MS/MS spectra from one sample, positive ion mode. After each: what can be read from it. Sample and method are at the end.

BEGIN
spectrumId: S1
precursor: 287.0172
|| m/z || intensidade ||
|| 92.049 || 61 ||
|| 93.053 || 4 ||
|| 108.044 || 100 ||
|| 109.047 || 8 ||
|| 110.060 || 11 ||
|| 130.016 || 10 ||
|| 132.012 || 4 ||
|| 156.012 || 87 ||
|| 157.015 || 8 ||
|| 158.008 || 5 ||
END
Ranked ion formulas (unconfirmed): C10H11N2O4S2+ (score 0.09, explains 81%). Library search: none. Eluted at 3.0 min.

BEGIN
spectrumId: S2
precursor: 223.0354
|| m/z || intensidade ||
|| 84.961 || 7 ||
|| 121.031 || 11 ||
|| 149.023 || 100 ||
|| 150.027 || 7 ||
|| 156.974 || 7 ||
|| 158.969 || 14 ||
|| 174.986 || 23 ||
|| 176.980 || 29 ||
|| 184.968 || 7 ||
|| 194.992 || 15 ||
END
Ranked ion formulas (unconfirmed): C9H7N2O5+ (score 0.22, explains 34%). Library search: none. Eluted at 5.2 min.

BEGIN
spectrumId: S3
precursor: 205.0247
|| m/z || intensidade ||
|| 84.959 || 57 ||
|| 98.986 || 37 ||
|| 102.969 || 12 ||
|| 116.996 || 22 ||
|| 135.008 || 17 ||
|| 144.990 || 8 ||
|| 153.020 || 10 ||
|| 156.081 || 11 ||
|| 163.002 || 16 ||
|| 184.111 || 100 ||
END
Reads as calcium adduct ion (CaC5H11NO5+). Eluted at 5.5 min.

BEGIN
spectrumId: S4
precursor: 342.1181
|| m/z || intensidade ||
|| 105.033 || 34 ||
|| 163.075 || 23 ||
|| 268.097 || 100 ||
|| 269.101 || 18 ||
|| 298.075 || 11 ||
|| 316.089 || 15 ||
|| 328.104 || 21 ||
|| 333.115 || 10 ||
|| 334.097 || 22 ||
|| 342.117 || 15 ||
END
Ranked ion formulas (unconfirmed): C15H20NO8+ (score 0.46, explains 66%). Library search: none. Eluted at 5.5 min.

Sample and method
Organism or sample type: Homo sapiens
MS platform: impact
Run details: run type: standard; method: C18 RP-UHPLC, positive mode, Bruker Maxis Impact
Project: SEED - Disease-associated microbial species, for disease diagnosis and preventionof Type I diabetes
